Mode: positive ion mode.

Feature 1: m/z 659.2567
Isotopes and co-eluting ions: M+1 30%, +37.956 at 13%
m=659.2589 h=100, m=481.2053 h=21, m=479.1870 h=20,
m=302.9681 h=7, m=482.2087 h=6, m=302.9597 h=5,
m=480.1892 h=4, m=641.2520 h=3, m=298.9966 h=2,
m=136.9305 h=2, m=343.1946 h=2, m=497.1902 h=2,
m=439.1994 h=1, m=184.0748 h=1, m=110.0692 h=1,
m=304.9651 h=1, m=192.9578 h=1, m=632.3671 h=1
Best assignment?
Tentative composition C29H49KO12P+. This ion alone may not settle the call. RT 324 s. Energy setting: 15.

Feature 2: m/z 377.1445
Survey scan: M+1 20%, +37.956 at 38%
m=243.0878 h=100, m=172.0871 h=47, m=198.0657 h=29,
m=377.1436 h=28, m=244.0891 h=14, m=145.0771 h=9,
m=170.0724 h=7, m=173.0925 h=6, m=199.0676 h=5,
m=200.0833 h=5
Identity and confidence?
[M+H]+ of C17H20N4O6; best candidate, uncertain: Riboflavin, Cc1cc2nc3c(=O)[nH]c(=O)nc-3n(CC(O)C(O)C(O)CO)c2cc1C. Class: Pteridines and derivatives. Estimated probability 0.62. RT 304 s. Energy setting: 15.
Peak assignments: 172.0871 = C10H10N3+; 198.0657 = C11H8N3O+; 243.0878 = C12H11N4O2+; 377.1436 = C17H21N4O6+ (precursor)
Structure candidates for C17H20N4O6 [M+H]+, most likely first: Riboflavin, Cc1cc2nc3c(=O)[nH]c(=O)nc-3n(CC(O)C(O)C(O)CO)c2cc1C: 0.62; something else: 0.38

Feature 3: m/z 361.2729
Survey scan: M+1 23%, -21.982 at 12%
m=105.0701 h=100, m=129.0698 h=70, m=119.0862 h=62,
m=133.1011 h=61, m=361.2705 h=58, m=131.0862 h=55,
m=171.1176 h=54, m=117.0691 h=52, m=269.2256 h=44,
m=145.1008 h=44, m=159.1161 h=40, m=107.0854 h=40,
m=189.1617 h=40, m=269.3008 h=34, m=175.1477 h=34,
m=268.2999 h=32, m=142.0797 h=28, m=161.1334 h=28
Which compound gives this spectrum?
Formula candidates: C23H37O3+ 0.90. Under C23H37O3+: main product ions: 269.2256 C20H29+, 175.1477 C13H19+, 171.1176 C13H15+, 161.1334 C12H17+, 159.1161 C12H15+, 145.1008 C11H13+, 133.1011 C10H13+, 131.0862 C10H11+, 129.0698 C10H9+, 119.0862 C9H11+, 117.0691 C9H9+, 107.0854 C8H11+, 105.0701 C8H9+. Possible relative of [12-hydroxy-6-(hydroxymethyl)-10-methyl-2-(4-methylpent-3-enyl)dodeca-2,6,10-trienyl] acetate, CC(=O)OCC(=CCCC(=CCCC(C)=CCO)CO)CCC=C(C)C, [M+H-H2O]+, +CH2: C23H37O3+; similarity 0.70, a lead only. RT 325 s. Energy setting: 15.

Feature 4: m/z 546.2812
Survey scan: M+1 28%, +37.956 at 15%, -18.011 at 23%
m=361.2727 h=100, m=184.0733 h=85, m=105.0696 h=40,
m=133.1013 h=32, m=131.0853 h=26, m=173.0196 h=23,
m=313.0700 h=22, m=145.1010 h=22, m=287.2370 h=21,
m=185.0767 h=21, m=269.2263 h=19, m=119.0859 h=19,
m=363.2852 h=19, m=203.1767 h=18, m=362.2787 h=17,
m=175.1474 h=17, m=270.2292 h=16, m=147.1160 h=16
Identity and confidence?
A weak lead: LPS 20:4, C26H44NO9P, [M+H]+. The call may need more than this one scan. Estimated probability 0.55. RT 313 s. Energy setting: 15.
Peak assignments: 105.0696 = C8H9+; 119.0859 = C9H11+; 131.0853 = C10H11+; 133.1013 = C10H13+; 145.1010 = C11H13+; 147.1160 = C11H15+; 175.1474 = C13H19+; 184.0733 = C5H15NO4P+; 269.2263 = C20H29+; 287.2370 = C20H31O+; 313.0700 = C10H18O9P+; 361.2727 = C23H37O3+

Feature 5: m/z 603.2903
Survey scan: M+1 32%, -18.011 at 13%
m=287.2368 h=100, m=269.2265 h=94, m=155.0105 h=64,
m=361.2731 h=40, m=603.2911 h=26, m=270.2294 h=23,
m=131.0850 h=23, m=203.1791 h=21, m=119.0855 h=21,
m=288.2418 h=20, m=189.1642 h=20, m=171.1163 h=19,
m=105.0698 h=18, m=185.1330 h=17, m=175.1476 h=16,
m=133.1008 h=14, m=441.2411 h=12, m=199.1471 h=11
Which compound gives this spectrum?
Tentative composition C29H48O11P+. Estimated probability 0.73. RT 321 s. Energy setting: 15.
Peak assignments: 105.0698 = C8H9+; 119.0855 = C9H11+; 131.0850 = C10H11+; 133.1008 = C10H13+; 155.0105 = C3H8O5P+; 171.1163 = C13H15+; 175.1476 = C13H19+; 185.1330 = C14H17+; 189.1642 = C14H21+; 199.1471 = C15H19+; 203.1791 = C15H23+; 269.2265 = C20H29+; 287.2368 = C20H31O+; 361.2731 = C23H37O3+; 441.2411 = C23H38O6P+; 603.2911 = C29H48O11P+ (precursor)

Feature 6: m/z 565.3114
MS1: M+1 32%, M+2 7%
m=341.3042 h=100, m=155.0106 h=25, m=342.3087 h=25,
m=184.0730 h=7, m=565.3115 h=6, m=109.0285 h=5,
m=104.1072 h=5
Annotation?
A weak lead: LPI 18:0, C27H53O12P, [M+H-2H2O]+. Estimated probability 0.58. RT 322 s. Energy setting: 15.
Peak assignments: 109.0285 = C6H5O2+; 155.0106 = C3H8O5P+; 341.3042 = C21H41O3+; 565.3115 = C27H50O10P+ (precursor)

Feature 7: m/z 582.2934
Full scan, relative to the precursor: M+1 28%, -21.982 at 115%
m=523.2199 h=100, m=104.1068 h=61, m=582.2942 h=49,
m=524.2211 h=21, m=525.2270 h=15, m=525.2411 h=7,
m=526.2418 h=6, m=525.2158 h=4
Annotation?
Tentative composition C28H50KNO7P+. Estimated probability 0.58. RT 245 s. Energy setting: 15.
Peak assignments: 104.1068 = C5H14NO+; 523.2199 = C25H41KO7P+; 525.2270 = C24H41KNO7P+•; 582.2942 = C28H50KNO7P+ (precursor)

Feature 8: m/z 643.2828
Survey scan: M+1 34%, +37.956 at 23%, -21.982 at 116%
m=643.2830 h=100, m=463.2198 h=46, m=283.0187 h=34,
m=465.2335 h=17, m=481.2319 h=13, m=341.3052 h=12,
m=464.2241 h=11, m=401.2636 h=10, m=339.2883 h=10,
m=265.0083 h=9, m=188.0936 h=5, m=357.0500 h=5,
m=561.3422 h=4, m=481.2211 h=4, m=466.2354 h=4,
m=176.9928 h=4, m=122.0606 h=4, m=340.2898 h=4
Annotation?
Probably LPI 20:4, C29H49O12P, as [M+Na]+. This ion alone may not settle the call. Estimated probability 0.73. RT 331 s. Energy setting: 15.
Peak assignments: 176.9928 = C3H7NaO5P+; 265.0083 = C6H11NaO8P+; 283.0187 = C6H13NaO9P+; 341.3052 = C21H41O3+; 463.2198 = C23H37NaO6P+; 481.2319 = C23H39NaO7P+; 643.2830 = C29H49NaO12P+ (precursor)

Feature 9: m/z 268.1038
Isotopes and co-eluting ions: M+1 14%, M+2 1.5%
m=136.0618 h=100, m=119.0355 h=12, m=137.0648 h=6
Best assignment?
Tentatively Adenosine, Nc1ncnc2c1ncn2C1OC(CO)C(O)C1O or a related isomer (C10H13N5O4, [M+H]+). Estimated probability 0.62. RT 300 s. Energy setting: 15.
Peak assignments: 119.0355 = C5H3N4+; 136.0618 = C5H6N5+
Structure candidates for C10H13N5O4 [M+H]+, most likely first: Adenosine, Nc1ncnc2c1ncn2C1OC(CO)C(O)C1O: 0.38; something else: 0.62

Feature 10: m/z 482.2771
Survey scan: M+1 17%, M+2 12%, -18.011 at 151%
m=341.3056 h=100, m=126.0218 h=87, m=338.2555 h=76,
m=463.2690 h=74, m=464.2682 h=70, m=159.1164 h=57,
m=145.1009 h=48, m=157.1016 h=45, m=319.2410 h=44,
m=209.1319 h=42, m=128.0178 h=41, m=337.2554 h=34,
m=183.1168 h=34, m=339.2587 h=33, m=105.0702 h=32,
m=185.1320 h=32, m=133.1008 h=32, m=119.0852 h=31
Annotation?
Mass differences fit H2O to 464.2682. Fragments with one fitting formula: 159.1164 C12H15+, 157.1016 C12H13+, 145.1009 C11H13+, 133.1008 C10H13+, 119.0852 C9H11+, 105.0702 C8H9+. RT 280 s. Energy setting: 15.

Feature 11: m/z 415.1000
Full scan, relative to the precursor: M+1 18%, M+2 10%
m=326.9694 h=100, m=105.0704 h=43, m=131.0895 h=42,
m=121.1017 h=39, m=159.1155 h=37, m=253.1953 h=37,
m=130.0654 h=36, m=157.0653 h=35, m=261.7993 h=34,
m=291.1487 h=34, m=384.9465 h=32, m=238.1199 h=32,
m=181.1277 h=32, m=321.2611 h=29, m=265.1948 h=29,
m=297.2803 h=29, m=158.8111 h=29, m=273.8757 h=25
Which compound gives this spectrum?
The ion is C17H20KN4O6+. This ion alone may not settle the call. RT 313 s. Energy setting: 15.

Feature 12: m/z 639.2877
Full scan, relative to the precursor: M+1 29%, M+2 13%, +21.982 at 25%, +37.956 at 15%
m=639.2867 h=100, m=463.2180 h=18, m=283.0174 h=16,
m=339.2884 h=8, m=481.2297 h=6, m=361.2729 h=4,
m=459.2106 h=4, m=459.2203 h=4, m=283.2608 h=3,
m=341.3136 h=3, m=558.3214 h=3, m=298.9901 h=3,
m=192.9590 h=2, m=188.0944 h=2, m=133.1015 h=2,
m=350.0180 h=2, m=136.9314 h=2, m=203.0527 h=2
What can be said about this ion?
Fragments with one fitting formula: 133.1015 C10H13+. RT 324 s. Energy setting: 15.

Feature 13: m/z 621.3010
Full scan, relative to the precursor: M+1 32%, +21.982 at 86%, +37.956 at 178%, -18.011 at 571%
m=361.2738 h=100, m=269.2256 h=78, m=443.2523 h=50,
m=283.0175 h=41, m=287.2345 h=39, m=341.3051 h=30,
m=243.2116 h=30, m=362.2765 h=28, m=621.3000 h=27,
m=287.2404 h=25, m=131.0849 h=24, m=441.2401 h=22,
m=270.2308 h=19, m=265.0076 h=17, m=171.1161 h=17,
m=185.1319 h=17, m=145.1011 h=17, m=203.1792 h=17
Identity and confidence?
Probably LPI 20:4, C29H49O12P, as [M+H]+. Estimated probability 0.77. RT 330 s. Energy setting: 15.
Peak assignments: 131.0849 = C10H11+; 145.1011 = C11H13+; 171.1161 = C13H15+; 185.1319 = C14H17+; 203.1792 = C15H23+; 243.2116 = C18H27+; 269.2256 = C20H29+; 341.3051 = C21H41O3+; 361.2738 = C23H37O3+; 441.2401 = C23H38O6P+; 621.3000 = C29H50O12P+ (precursor)

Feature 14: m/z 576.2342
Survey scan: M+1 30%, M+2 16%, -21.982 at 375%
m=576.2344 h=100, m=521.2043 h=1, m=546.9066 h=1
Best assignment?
Tentative composition C26H44KNNaO7S+. This ion alone may not settle the call. RT 279 s. Energy setting: 15.

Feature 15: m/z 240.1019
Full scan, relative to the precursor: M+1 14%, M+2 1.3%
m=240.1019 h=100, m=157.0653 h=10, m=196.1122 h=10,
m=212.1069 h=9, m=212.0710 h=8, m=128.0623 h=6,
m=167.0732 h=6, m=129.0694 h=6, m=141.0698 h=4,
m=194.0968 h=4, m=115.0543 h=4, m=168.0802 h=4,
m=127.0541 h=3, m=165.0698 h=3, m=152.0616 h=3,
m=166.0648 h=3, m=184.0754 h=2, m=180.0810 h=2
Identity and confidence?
Reads as calcium adduct ion (CaC9H18N3O2+). Estimated probability 0.54. RT 303 s. Energy setting: 15.

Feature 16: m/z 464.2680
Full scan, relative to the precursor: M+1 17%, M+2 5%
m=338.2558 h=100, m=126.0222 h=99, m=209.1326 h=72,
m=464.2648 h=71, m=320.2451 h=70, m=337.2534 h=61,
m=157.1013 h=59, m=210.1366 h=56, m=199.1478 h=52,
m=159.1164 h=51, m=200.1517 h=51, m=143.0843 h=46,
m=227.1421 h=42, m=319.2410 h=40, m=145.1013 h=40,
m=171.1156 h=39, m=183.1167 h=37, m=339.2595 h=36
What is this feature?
Fragments with one fitting formula: 159.1164 C12H15+, 157.1013 C12H13+, 145.1013 C11H13+. RT 254 s. Energy setting: 15.

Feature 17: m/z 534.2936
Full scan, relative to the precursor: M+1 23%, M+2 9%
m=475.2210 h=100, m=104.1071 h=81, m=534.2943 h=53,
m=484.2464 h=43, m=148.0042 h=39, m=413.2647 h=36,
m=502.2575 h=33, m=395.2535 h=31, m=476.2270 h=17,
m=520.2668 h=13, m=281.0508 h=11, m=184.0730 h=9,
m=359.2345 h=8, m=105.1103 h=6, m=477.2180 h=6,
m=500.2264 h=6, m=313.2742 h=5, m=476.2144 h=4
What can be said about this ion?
Probably LPC 16:0, C24H50NO7P, as [M+K]+. Estimated probability 0.81. RT 253 s. Energy setting: 15.
Peak assignments: 104.1071 = C5H14NO+; 313.2742 = C19H37O3+; 475.2210 = C21H41KO7P+; 534.2943 = C24H50KNO7P+ (precursor)

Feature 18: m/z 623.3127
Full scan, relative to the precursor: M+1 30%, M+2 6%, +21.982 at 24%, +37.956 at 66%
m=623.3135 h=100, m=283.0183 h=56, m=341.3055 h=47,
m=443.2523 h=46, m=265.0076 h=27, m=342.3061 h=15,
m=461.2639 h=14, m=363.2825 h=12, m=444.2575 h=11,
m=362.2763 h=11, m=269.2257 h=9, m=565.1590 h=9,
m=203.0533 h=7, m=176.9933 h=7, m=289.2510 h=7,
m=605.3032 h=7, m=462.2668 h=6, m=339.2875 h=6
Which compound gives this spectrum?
Probably LPI 18:0, C27H53O12P, as [M+Na]+. Estimated probability 0.85. RT 330 s. Energy setting: 15.
Peak assignments: 176.9933 = C3H7NaO5P+; 203.0533 = C6H12NaO6+; 265.0076 = C6H11NaO8P+; 269.2257 = C20H29+; 283.0183 = C6H13NaO9P+; 289.2510 = C18H34NaO+; 339.2875 = C19H40NaO3+; 341.3055 = C21H41O3+; 443.2523 = C21H41NaO6P+; 461.2639 = C21H43NaO7P+; 605.3032 = C27H51NaO11P+; 623.3135 = C27H53NaO12P+ (precursor)

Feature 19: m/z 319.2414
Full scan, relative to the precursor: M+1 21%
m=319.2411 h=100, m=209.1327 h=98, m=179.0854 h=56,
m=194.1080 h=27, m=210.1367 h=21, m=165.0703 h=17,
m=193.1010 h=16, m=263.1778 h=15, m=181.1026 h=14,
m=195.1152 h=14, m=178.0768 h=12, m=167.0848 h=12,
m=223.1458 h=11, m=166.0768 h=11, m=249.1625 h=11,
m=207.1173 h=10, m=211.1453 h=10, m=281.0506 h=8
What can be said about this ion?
Tentative composition C24H31+. This ion alone may not settle the call. Estimated probability 0.81. RT 262 s. Energy setting: 15.
Peak assignments: 165.0703 = C13H9+; 166.0768 = C13H10+•; 167.0848 = C13H11+; 178.0768 = C14H10+•; 179.0854 = C14H11+; 193.1010 = C15H13+; 194.1080 = C15H14+•; 207.1173 = C16H15+; 209.1327 = C16H17+; 249.1625 = C19H21+; 319.2411 = C24H31+ (precursor)

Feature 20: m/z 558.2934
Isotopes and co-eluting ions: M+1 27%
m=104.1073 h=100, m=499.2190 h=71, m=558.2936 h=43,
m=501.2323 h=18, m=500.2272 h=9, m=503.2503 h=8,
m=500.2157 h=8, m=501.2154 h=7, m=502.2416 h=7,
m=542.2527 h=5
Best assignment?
Probably LPC 18:2, C26H50NO7P, as [M+K]+. This ion alone may not settle the call. Estimated probability 0.70. RT 274 s. Energy setting: 15.
Peak assignments: 104.1073 = C5H14NO+; 500.2157 = C22H40KNO7P+; 558.2936 = C26H50KNO7P+ (precursor)

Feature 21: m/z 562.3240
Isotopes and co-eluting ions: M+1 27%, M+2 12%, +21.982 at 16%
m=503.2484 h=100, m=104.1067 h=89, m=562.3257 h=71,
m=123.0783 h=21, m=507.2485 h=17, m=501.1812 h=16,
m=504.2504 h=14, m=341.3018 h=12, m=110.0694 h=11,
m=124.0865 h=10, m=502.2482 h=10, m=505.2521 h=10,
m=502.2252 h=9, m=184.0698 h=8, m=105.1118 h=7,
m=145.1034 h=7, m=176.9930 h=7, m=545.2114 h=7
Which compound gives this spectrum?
Tentative composition C26H54KNO7P+. A better scan would help confirm this. RT 280 s. Energy setting: 15.

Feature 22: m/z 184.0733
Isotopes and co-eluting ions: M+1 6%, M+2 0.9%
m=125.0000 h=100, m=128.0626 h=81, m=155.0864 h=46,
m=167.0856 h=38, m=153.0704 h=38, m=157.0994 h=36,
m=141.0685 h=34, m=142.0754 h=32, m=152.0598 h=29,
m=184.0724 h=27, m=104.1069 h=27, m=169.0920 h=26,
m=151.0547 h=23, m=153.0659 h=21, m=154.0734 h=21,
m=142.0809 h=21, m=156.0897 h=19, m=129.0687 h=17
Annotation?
Tentative composition C5H15NO4P+. A better scan would help confirm this. Some main peaks are unassigned, so the spectrum may be mixed. RT 263 s. Energy setting: 15.

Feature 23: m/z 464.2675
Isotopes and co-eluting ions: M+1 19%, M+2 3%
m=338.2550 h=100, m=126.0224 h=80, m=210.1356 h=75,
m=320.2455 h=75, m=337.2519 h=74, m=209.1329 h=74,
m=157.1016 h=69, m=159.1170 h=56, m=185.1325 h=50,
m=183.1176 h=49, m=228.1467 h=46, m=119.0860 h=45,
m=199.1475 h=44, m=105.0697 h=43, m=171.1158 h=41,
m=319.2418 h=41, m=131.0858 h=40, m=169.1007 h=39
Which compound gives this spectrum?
Fragments with one fitting formula: 169.1007 C13H13+, 159.1170 C12H15+, 157.1016 C12H13+, 131.0858 C10H11+, 119.0860 C9H11+, 105.0697 C8H9+. RT 309 s. Energy setting: 15.

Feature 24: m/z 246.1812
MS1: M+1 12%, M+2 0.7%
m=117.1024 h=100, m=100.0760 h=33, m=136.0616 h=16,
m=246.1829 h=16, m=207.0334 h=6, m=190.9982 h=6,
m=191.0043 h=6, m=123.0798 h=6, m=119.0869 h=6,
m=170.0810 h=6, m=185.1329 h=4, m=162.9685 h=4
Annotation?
Fragments with one fitting formula: 117.1024 C5H13N2O+, 100.0760 C5H10NO+. Formula candidates: C11H24N3O3+ 0.24. RT 312 s. Energy setting: 15.

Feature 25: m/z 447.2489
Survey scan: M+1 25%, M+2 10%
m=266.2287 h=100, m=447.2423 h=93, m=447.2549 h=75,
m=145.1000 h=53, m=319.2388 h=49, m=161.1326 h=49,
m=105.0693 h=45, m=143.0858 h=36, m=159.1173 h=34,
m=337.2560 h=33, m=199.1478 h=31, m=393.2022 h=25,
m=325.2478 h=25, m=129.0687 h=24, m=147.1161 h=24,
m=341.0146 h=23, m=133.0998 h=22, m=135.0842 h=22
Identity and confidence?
Tentative composition C24H40KO5+. This ion alone may not settle the call. RT 316 s. Energy setting: 15.

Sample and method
Mass spectrometer: Waters SYNAPT G2-S
